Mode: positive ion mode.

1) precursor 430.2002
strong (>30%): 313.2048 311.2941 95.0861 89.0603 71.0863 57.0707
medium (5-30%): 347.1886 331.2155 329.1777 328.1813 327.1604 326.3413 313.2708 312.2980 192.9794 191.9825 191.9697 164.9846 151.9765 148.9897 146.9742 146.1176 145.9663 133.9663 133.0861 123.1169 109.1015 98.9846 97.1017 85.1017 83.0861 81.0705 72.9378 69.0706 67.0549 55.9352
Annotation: Small ions: 123.1169 C9H15+, 109.1015 C8H13+, 97.1017 C7H13+, 95.0861 C7H11+, 89.0603 C4H9O2+, 85.1017 C6H13+, 83.0861 C6H11+, 81.0705 C6H9+, 71.0863 C5H11+, 69.0706 C5H9+, 67.0549 C5H7+, 57.0707 C4H9+. Often a marker: 89.0603 (polyethylene glycol unit); isomers are possible. It comes off at 2101 s.

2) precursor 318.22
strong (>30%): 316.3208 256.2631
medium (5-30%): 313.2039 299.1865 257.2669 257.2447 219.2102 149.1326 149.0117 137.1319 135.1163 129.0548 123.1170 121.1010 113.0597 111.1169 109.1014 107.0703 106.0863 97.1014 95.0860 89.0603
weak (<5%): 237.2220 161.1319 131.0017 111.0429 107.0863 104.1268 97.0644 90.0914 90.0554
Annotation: Small ions: 149.1326 C11H17+, 123.1170 C9H15+, 111.1169 C8H15+, 109.1014 C8H13+, 107.0703 C4H11O3+, 106.0863 C4H12NO2+, 97.1014 C7H13+, 95.0860 C7H11+, 89.0603 C4H9O2+. It comes off at 2107 s.

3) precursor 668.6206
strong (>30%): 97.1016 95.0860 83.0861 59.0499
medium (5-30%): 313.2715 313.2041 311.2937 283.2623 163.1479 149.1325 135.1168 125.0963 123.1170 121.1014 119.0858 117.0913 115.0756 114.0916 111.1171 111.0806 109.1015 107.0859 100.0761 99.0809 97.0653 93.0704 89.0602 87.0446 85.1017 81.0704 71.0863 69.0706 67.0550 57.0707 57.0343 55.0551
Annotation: Small ions: 149.1325 C11H17+, 135.1168 C10H15+, 125.0963 C8H13O+, 123.1170 C9H15+, 121.1014 C9H13+, 119.0858 C9H11+, 117.0913 C6H13O2+, 115.0756 C6H11O2+, 114.0916 C6H12NO+, 111.1171 C8H15+, 111.0806 C7H11O+, 109.1015 C8H13+, 107.0859 C8H11+, 100.0761 C5H10NO+, 99.0809 C6H11O+, 97.1016 C7H13+, 97.0653 C6H9O+, 95.0860 C7H11+, 93.0704 C7H9+, 89.0602 C4H9O2+, 87.0446 C4H7O2+, 85.1017 C6H13+, 83.0861 C6H11+, 81.0704 C6H9+, 71.0863 C5H11+, 69.0706 C5H9+, 67.0550 C5H7+, 59.0499 C3H7O+, 57.0707 C4H9+, 57.0343 C3H5O+, 55.0551 C4H7+. It comes off at 2111 s.

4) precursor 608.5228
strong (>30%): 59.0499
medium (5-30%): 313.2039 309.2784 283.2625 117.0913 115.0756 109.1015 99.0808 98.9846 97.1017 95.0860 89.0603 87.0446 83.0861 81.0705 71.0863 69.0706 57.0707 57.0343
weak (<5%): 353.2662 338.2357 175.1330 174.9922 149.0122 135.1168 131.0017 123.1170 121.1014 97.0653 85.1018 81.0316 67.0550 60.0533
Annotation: Small ions: 117.0913 C6H13O2+, 115.0756 C6H11O2+, 109.1015 C8H13+, 99.0808 C6H11O+, 97.1017 C7H13+, 95.0860 C7H11+, 89.0603 C4H9O2+, 87.0446 C4H7O2+, 83.0861 C6H11+, 81.0705 C6H9+, 71.0863 C5H11+, 69.0706 C5H9+, 59.0499 C3H7O+, 57.0707 C4H9+, 57.0343 C3H5O+. It comes off at 2102 s.

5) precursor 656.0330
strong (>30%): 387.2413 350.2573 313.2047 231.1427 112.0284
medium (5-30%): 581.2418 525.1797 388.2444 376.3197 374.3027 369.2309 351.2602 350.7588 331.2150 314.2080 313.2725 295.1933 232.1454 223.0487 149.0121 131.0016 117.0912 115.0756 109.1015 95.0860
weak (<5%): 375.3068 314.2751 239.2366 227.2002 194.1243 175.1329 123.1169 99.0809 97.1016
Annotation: Small ions: 117.0912 C6H13O2+, 115.0756 C6H11O2+, 109.1015 C8H13+, 95.0860 C7H11+. It comes off at 2100 s.

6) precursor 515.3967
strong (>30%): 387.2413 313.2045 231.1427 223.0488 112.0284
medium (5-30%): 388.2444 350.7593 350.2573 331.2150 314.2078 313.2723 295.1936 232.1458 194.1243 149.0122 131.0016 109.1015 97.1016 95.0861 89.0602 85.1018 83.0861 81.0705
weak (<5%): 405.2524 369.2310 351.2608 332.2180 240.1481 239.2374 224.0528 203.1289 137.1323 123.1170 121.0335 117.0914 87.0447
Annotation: Small ions: 109.1015 C8H13+, 97.1016 C7H13+, 95.0861 C7H11+, 89.0602 C4H9O2+, 85.1018 C6H13+, 83.0861 C6H11+, 81.0705 C6H9+. It comes off at 2111 s.

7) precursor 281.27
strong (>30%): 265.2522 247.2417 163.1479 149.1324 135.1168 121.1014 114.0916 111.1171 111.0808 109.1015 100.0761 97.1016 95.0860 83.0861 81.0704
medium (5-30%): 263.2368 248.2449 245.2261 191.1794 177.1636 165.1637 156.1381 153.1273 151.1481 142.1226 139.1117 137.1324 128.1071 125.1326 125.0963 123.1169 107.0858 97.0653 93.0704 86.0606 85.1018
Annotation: Small ions: 81.0704 C6H9+. It comes off at 2111 s.

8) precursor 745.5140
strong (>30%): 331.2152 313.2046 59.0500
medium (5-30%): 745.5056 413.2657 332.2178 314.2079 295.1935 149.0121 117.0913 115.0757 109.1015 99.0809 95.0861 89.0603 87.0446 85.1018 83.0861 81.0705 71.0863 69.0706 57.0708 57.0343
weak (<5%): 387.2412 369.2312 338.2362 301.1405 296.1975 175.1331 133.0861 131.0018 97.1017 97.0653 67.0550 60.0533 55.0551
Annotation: Small ions: 117.0913 C6H13O2+, 115.0757 C6H11O2+, 109.1015 C8H13+, 99.0809 C6H11O+, 95.0861 C7H11+, 89.0603 C4H9O2+, 87.0446 C4H7O2+, 85.1018 C6H13+, 83.0861 C6H11+, 81.0705 C6H9+, 71.0863 C5H11+, 69.0706 C5H9+, 59.0500 C3H7O+, 57.0343 C3H5O+. It comes off at 2102 s.

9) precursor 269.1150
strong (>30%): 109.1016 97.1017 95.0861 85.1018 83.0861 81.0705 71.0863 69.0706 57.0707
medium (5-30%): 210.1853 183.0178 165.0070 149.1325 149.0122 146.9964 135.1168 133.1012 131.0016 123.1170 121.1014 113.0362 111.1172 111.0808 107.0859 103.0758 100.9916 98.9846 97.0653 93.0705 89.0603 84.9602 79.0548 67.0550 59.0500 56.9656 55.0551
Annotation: Small ions: 149.1325 C11H17+, 135.1168 C10H15+, 133.1012 C10H13+, 123.1170 C9H15+, 121.1014 C9H13+, 111.1172 C8H15+, 111.0808 C7H11O+, 109.1016 C8H13+, 107.0859 C8H11+, 103.0758 C5H11O2+, 97.1017 C7H13+, 97.0653 C6H9O+, 95.0861 C7H11+, 93.0705 C7H9+, 89.0603 C4H9O2+, 85.1018 C6H13+, 83.0861 C6H11+, 81.0705 C6H9+, 79.0548 C6H7+, 71.0863 C5H11+, 69.0706 C5H9+, 67.0550 C5H7+, 59.0500 C3H7O+, 57.0707 C4H9+. Often a marker: 89.0603 (polyethylene glycol unit); isomers are possible. It comes off at 2116 s.

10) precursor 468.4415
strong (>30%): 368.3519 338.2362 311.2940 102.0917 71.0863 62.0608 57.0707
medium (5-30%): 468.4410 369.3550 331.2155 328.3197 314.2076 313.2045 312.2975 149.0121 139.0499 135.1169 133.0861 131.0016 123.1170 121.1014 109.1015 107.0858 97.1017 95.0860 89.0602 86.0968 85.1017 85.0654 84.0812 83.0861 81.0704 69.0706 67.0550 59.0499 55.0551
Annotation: Small ions: 135.1169 C10H15+, 133.0861 C6H13O3+, 123.1170 C9H15+, 121.1014 C9H13+, 109.1015 C8H13+, 107.0858 C8H11+, 102.0917 C5H12NO+, 97.1017 C7H13+, 95.0860 C7H11+, 89.0602 C4H9O2+, 86.0968 C5H12N+, 85.1017 C6H13+, 85.0654 C5H9O+, 84.0812 C5H10N+, 83.0861 C6H11+, 81.0704 C6H9+, 71.0863 C5H11+, 69.0706 C5H9+, 67.0550 C5H7+, 62.0608 C2H8NO+, 59.0499 C3H7O+, 57.0707 C4H9+, 55.0551 C4H7+. Often a marker: 89.0602 (polyethylene glycol unit); isomers are possible. It comes off at 2112 s.

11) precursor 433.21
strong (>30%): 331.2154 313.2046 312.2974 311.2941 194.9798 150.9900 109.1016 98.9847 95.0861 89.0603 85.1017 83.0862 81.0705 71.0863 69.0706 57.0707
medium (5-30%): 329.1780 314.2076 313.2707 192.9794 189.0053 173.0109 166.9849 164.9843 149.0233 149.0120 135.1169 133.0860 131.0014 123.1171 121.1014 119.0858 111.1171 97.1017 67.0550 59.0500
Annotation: Small ions: 135.1169 C10H15+, 123.1171 C9H15+, 121.1014 C9H13+, 119.0858 C9H11+, 111.1171 C8H15+, 109.1016 C8H13+, 97.1017 C7H13+, 95.0861 C7H11+, 89.0603 C4H9O2+, 85.1017 C6H13+, 83.0862 C6H11+, 81.0705 C6H9+, 71.0863 C5H11+, 69.0706 C5H9+, 67.0550 C5H7+, 59.0500 C3H7O+. Often a marker: 89.0603 (polyethylene glycol unit); isomers are possible. It comes off at 2107 s.

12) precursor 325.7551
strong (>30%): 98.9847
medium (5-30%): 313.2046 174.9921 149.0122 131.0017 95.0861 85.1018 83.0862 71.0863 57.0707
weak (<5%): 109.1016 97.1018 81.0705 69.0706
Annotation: Small ions: 95.0861 C7H11+, 85.1018 C6H13+, 83.0862 C6H11+, 71.0863 C5H11+, 57.0707 C4H9+. It comes off at 2104 s.

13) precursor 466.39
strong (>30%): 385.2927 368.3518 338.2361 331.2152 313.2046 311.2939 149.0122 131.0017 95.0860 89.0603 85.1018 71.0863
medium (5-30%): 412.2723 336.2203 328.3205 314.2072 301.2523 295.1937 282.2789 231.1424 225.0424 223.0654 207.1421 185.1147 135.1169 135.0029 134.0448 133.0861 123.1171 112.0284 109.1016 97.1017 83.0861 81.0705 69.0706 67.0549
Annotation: Small ions: 135.1169 C10H15+, 133.0861 C6H13O3+, 123.1171 C9H15+, 109.1016 C8H13+, 97.1017 C7H13+, 95.0860 C7H11+, 89.0603 C4H9O2+, 85.1018 C6H13+, 83.0861 C6H11+, 81.0705 C6H9+, 71.0863 C5H11+, 69.0706 C5H9+, 67.0549 C5H7+. Often a marker: 89.0603 (polyethylene glycol unit); isomers are possible. It comes off at 2101 s.

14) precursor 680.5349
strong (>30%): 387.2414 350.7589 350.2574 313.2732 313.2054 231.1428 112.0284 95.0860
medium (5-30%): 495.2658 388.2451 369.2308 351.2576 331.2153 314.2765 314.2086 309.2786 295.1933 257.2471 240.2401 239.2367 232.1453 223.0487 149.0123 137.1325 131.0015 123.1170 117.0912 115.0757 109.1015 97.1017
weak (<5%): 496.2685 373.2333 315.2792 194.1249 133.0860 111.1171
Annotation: Small ions: 137.1325 C10H17+, 123.1170 C9H15+, 117.0912 C6H13O2+, 115.0757 C6H11O2+, 109.1015 C8H13+, 97.1017 C7H13+, 95.0860 C7H11+. It comes off at 2102 s.

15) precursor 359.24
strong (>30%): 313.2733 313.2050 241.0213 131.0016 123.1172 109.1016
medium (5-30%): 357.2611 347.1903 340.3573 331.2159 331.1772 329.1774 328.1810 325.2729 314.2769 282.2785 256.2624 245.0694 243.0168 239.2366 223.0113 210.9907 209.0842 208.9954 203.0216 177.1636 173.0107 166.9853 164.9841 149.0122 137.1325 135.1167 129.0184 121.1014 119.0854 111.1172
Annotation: Small ions: 137.1325 C10H17+, 123.1172 C9H15+, 121.1014 C9H13+, 119.0854 C9H11+, 111.1172 C8H15+, 109.1016 C8H13+. It comes off at 2106 s.

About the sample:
Source: Theonella swinhoei
Mass spectrometer: Q Exactive
Preparation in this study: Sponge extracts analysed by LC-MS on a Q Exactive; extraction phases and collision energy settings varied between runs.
Data set: Theonella swinhoei (white chemotype)
Accession: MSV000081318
